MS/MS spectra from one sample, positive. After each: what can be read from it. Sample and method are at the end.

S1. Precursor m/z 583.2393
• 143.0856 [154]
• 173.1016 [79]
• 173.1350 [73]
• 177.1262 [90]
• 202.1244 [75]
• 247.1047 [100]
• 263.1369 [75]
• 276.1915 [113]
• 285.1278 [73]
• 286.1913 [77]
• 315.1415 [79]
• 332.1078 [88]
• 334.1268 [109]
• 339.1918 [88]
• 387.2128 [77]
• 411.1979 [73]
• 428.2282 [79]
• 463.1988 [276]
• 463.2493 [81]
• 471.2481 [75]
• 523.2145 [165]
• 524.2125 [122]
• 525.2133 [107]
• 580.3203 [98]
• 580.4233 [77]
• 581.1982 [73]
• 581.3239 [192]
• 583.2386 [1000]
Best ion formula, uncertain: C28H39O13+. A better scan would help confirm this. Observed at 4.4 min.

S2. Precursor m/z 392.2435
• 81.0694 [89] (C6H9+)
• 82.9983 [62] (H3O5+)
• 114.9861 [52]
• 117.0692 [54] (C9H9+)
• 133.0263 [57]
• 133.0643 [81] (C9H9O+)
• 145.0664 [64]
• 147.0798 [65] (C10H11O+)
• 147.1185 [69]
• 161.0956 [47] (C11H13O+)
• 163.0732 [53]
• 176.0843 [55]
• 185.1054 [89]
• 187.1111 [54] (C13H15O+)
• 229.1688 [54]
• 311.2011 [79] (C21H27O2+ loss of CH7NO3)
• 328.2260 [1000] (C21H30NO2+ loss of CH2O2 + H2O)
• 329.2329 [156]
• 337.2589 [50]
• 346.2376 [103] (C21H32NO3+ loss of CH2O2)
• 347.2375 [100]
• 355.2539 [64]
• 356.2237 [82]
• 372.2173 [90]
• 372.2528 [85]
• 374.2312 [910] (C22H32NO4+ loss of H2O)
• 375.2313 [183]
• 392.2428 [991] (precursor)
C22H34NO5+; most likely C22H33NO5 as [M+H]+. No structure assigned. Observed at 4.4 min.
Ranked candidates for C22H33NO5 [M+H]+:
CCC1C(O)C2C(C)C(=O)OC23CC(C2CC(C)C(=O)O2)N2CCCCC1C23, p=0.06
CCC1C(O)C2C(C)C(=O)OC3C2C2C1CCCCN2C3C1CC(C)C(=O)O1, p=0.05
CC1(C)CCCC23C(O)OC(C)(CCC12)C3CCC1=CCN(CC(=O)O)C1=O, p=0.03
other, p=0.86

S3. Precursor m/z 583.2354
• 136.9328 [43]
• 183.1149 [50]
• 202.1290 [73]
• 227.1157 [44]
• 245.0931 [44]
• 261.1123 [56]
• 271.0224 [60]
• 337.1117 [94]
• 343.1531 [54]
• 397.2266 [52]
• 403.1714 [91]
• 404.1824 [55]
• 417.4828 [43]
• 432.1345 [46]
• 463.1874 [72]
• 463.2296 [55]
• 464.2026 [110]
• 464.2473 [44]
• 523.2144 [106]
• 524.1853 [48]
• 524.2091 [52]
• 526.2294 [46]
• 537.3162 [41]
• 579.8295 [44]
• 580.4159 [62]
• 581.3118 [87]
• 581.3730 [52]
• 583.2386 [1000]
Best ion formula, uncertain: C26H40NaO13+. A better scan would help confirm this. Observed at 4.4 min.

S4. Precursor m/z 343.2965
• 105.0334 [55] (C7H5O+)
• 133.1017 [30]
• 139.9997 [29]
• 149.0607 [35]
• 163.0386 [24]
• 163.0746 [834] (C10H11O2+)
• 164.0767 [141]
• 166.0570 [29]
• 179.1474 [36]
• 183.0764 [30]
• 183.1713 [24]
• 189.1315 [27]
• 217.0530 [26]
• 225.0829 [37]
• 240.1496 [29]
• 240.1824 [31]
• 240.2316 [1000] (C15H30NO+)
• 241.2018 [32]
• 241.2344 [79]
• 278.0621 [25]
• 281.0537 [33]
• 307.0437 [28]
• 307.2252 [30]
• 325.1747 [29]
• 325.2765 [26]
• 341.1450 [53]
• 341.1898 [49]
• 343.2947 [62] (precursor)
Best ion formula, uncertain: C19H39N2O3+. A better scan would help confirm this. Observed at 4.5 min.

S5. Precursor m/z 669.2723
• 123.0814 [54]
• 132.0936 [54]
• 133.0657 [103]
• 143.0711 [87]
• 167.1092 [59]
• 169.1033 [127]
• 180.0983 [87]
• 203.0673 [54] (C10H12NaO3+)
• 227.1426 [213] (C16H19O+)
• 318.3010 [66]
• 337.1035 [610]
• 338.1050 [139]
• 353.0969 [514]
• 353.1932 [59] (C17H30NaO6+)
• 354.0979 [124]
• 355.1045 [77]
• 386.0548 [56]
• 396.1795 [57]
• 404.2185 [57]
• 429.1914 [125]
• 452.1736 [77]
• 502.2516 [64] (C26H39NaO8+•)
• 549.2415 [214]
• 550.2387 [145]
• 609.2499 [343] (C28H42NaO13+ loss of C2H4O2)
• 610.2675 [66]
• 652.3646 [68]
• 669.2720 [1000] (precursor)
Best ion formula, uncertain: C30H46NaO15+. A better scan would help confirm this. Observed at 4.6 min.

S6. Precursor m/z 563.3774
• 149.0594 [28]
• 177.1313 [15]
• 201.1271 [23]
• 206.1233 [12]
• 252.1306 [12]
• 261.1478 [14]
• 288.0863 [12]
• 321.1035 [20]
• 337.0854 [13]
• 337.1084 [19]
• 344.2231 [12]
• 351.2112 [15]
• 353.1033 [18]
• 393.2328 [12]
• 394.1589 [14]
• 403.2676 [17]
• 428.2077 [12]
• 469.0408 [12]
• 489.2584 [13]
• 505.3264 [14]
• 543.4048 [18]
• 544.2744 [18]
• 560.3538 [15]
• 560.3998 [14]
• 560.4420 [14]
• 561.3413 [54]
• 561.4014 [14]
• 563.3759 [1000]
Composition C27H56NaO10+; not identified further. Another ion of the same compound would help confirm this. Observed at 4.6 min.

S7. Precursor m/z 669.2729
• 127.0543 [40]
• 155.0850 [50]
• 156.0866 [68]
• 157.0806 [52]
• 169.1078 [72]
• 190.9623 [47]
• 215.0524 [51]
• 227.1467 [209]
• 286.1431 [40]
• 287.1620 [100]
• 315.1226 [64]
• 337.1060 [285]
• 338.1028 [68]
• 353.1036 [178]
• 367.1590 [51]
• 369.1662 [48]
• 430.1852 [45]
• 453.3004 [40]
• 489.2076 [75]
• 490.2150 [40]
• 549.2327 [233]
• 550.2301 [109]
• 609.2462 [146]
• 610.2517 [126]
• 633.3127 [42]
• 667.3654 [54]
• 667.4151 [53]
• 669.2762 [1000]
Losses from the precursor: C6H12O6 to 489.2076. Low-mass fragments fit 169.1078 C7H13N4O+, 155.0850 C12H11+, 127.0543 C10H7+. Observed at 4.6 min.

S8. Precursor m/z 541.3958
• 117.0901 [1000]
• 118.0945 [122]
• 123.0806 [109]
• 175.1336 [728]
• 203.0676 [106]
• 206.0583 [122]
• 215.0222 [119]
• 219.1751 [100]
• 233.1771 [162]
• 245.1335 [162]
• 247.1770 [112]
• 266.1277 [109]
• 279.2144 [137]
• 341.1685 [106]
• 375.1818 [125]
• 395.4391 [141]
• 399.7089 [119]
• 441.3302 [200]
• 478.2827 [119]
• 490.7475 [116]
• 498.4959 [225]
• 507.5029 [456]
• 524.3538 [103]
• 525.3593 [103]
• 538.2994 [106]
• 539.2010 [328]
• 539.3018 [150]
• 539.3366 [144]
[M+H]+ of C27H56O10, probably PPG (9), CC(O)COC(C)COC(C)COC(C)COC(C)COC(C)COC(C)COC(C)COC(C)CO. Observed at 4.6 min.

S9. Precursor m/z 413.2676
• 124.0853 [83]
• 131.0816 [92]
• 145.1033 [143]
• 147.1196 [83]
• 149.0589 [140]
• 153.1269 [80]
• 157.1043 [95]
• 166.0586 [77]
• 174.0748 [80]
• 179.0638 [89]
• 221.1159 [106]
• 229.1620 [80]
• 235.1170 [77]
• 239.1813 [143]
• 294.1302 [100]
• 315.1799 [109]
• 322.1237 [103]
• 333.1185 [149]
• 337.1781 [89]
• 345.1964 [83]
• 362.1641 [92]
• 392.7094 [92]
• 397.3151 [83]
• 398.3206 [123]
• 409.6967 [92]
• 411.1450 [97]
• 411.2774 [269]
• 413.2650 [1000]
Low-mass fragments fit 153.1269 C10H17O+, 131.0816 C5H11N2O2+. Observed at 4.7 min.

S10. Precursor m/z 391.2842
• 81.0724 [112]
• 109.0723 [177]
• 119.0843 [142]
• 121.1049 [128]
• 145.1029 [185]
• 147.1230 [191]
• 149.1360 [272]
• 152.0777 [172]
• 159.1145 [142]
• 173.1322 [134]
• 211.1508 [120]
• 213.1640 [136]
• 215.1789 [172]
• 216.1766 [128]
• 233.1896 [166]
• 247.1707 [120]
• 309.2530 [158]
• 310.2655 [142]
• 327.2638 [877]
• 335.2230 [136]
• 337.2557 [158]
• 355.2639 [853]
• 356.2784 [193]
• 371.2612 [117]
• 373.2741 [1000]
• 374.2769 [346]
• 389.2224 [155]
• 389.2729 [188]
Composition C24H39O4+; not identified further. Observed at 4.7 min.

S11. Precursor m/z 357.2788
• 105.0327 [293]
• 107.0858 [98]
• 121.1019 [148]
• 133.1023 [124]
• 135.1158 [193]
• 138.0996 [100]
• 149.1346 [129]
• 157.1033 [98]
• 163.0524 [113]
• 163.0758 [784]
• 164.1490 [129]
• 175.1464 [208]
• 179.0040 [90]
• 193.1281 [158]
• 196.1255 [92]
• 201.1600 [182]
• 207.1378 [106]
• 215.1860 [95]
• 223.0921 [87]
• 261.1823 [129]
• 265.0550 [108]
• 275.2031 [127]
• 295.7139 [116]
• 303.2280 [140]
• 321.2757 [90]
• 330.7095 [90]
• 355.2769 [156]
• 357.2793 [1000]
Best ion formula, uncertain: C24H37O2+. Observed at 4.7 min.

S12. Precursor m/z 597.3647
• 120.0826 [19]
• 121.0931 [12]
• 126.0921 [22]
• 138.0916 [14]
• 180.0499 [13]
• 180.1023 [1000] (C10H14NO2+)
• 181.1046 [63]
• 182.1095 [20]
• 219.8986 [14]
• 259.0985 [12]
• 259.1270 [12]
• 260.0570 [15]
• 267.0954 [12]
• 269.1170 [14]
• 272.2072 [12]
• 287.1845 [15]
• 303.1708 [43] (C17H23N2O3+)
• 305.1854 [333] (C17H25N2O3+)
• 306.1863 [63]
• 337.1007 [15]
• 345.1772 [33]
• 349.2019 [38]
• 351.1926 [13]
• 394.1817 [12]
• 576.3878 [12]
• 595.3114 [20]
• 595.3538 [45]
• 597.3638 [218] (precursor)
[M+H]+ of C33H48N4O6, probably Stercobilinogen, CCC1C(=O)NC(Cc2[nH]c(Cc3[nH]c(CC4NC(=O)C(C)C4CC)c(C)c3CCC(=O)O)c(CCC(=O)O)c2C)C1C. Class: Tetrapyrroles and derivatives. Observed at 4.7 min.
Ranked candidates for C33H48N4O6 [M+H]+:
Stercobilinogen, CCC1C(=O)NC(Cc2[nH]c(Cc3[nH]c(CC4NC(=O)C(C)C4CC)c(C)c3CCC(=O)O)c(CCC(=O)O)c2C)C1C, p=0.71
other, p=0.29

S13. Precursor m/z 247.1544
• 81.0660 [20]
• 89.0235 [1000] (C3H5O3+)
• 91.0293 [15]
• 97.1016 [13]
• 98.9872 [25]
• 105.0357 [19]
• 107.0328 [84] (C3H7O4+)
• 108.0921 [25]
• 116.9911 [21]
• 117.0167 [52]
• 124.0877 [18]
• 135.0201 [14]
• 145.0835 [178]
• 146.0903 [16]
• 151.1531 [15]
• 155.0683 [13]
• 165.1135 [16]
• 169.0278 [27]
• 173.0616 [31]
• 173.0806 [177] (C8H13O4+ loss of C4H10O)
• 174.0820 [23]
• 191.0920 [78] (C8H15O5+ loss of C4H8)
• 213.0389 [19]
• 219.0601 [37]
• 221.0672 [39]
• 226.1054 [17]
• 229.0718 [25]
• 237.0632 [13]
C12H23O5+; most likely C12H22O5 as [M+H]+. No structure assigned. A better scan would help confirm this. Observed at 4.7 min.
Ranked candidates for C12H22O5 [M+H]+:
dibutyl (s)-malate, CCCCOC(=O)CC(O)C(=O)OCCCC, p=0.13
butyl 2-(2-butoxy-2-oxoethoxy)acetate, CCCCOC(=O)COCC(=O)OCCCC, p=0.08
other, p=0.79

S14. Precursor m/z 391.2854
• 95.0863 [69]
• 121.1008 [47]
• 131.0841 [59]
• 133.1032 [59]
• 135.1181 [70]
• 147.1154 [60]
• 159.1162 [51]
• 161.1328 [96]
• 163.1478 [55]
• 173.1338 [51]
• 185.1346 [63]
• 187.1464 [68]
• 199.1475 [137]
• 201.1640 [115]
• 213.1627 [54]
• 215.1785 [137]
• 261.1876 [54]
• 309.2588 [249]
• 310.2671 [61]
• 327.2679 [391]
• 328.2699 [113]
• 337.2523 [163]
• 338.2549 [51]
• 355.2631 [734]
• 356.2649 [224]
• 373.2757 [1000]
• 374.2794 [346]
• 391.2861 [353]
[M+H]+ of C24H38O4; best candidate, uncertain: 12-Ketolithocholic acid, CC(CCC(=O)O)C1CCC2C3CCC4CC(O)CCC4(C)C3CC(=O)C12C. Observed at 4.7 min.

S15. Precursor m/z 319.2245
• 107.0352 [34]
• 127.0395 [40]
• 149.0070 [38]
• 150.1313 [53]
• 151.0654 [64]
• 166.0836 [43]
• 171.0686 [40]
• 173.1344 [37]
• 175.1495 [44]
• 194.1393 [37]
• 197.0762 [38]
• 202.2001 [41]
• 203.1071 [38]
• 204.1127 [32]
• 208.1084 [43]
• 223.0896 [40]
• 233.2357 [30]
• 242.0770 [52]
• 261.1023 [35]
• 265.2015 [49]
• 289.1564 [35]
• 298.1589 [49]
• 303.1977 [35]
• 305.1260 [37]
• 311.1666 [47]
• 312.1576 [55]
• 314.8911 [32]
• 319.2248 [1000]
Composition C18H32NaO3+; not identified further. Another ion of the same compound would help confirm this. Observed at 4.7 min.

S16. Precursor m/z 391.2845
• 119.0847 [46] (C9H11+)
• 121.1018 [49] (C9H13+)
• 133.1007 [44] (C10H13+)
• 145.1007 [35]
• 147.1162 [68] (C11H15+)
• 149.1316 [36]
• 159.1176 [46] (C12H15+)
• 161.1308 [64]
• 171.1155 [25]
• 187.1488 [29]
• 199.1481 [56] (C15H19+)
• 201.1639 [55] (C15H21+)
• 213.1640 [42] (C16H21+)
• 215.1797 [80] (C16H23+)
• 247.1708 [35]
• 259.1703 [26]
• 309.2585 [152] (C23H33+ loss of CH6O4)
• 310.2637 [27]
• 319.2395 [52]
• 327.2676 [308] (C23H35O+ loss of CH2O2 + H2O)
• 328.2732 [66]
• 337.2524 [157] (C24H33O+ loss of 3 H2O)
• 338.2551 [32]
• 355.2633 [673] (C24H35O2+ loss of 2 H2O)
• 356.2675 [194]
• 373.2740 [1000] (C24H37O3+ loss of H2O)
• 374.2780 [233]
• 391.2844 [282] (precursor)
[M+H]+ of C24H38O4; best candidate, uncertain: 12-Ketolithocholic acid, CC(CCC(=O)O)C1CCC2C3CCC4CC(O)CCC4(C)C3CC(=O)C12C. Observed at 4.7 min.
Ranked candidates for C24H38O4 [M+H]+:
12-Ketolithocholic acid, CC(CCC(=O)O)C1CCC2C3CCC4CC(O)CCC4(C)C3CC(=O)C12C, p=0.59
CC(CCC(=O)O)C1CCC2C3CCC4CCCCC4(C)C3C(=O)C(O)C12C, p=0.07
3beta-Hydroxy-11-oxo-5beta-cholan-24-oic Acid, CC(CCC(=O)O)C1CCC2C3CCC4CC(O)CCC4(C)C3C(=O)CC12C, p=0.04
3a,7k-chenodeoxy-cholic-acid, CC(CCC(=O)O)C1CCC2C3C(=O)CC4CC(O)CCC4(C)C3CCC12C, p=0.04
7beta-Hydroxy-12-oxo-5beta-cholan-24-oic Acid, CC(CCC(=O)O)C1CCC2C3C(O)CC4CCCCC4(C)C3CC(=O)C12C, p=0.04
other, p=0.22

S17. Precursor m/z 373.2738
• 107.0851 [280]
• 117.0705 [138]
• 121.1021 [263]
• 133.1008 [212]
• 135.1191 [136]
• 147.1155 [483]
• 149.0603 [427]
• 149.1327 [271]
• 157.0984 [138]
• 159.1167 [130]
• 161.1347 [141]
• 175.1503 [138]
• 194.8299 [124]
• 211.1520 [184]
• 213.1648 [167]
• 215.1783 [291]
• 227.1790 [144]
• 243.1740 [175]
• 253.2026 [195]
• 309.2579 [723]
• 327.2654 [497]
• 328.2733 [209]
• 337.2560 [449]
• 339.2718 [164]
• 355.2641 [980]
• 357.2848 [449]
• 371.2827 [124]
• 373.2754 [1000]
Composition C24H37O3+; not identified further. Observed at 4.7 min.

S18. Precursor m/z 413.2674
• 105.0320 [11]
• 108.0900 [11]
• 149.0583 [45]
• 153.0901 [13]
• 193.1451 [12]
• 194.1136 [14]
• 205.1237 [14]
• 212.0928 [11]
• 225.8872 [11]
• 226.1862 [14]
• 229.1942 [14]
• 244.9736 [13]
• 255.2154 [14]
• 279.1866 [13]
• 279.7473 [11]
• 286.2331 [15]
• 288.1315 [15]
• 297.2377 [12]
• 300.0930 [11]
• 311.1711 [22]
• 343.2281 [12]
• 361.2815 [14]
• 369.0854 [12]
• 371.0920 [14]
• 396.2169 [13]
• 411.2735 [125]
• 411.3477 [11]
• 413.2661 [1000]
Best ion formula, uncertain: C24H38NaO4+. A better scan would help confirm this. Observed at 4.7 min.

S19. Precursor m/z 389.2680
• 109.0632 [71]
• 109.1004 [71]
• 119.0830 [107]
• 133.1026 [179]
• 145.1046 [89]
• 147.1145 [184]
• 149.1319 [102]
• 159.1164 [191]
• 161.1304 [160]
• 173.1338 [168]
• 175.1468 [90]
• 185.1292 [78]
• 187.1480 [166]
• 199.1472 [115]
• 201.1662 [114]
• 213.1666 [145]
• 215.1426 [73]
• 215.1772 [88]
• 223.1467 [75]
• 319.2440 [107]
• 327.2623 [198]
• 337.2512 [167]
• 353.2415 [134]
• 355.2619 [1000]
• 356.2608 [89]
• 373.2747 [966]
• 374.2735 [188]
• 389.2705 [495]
Composition C24H37O4+; not identified further. A better scan would help confirm this. Observed at 4.8 min.

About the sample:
Organism or sample type: Homo sapiens
Instrument: maXis
Material: feces
Dataset: Danone fermentation study
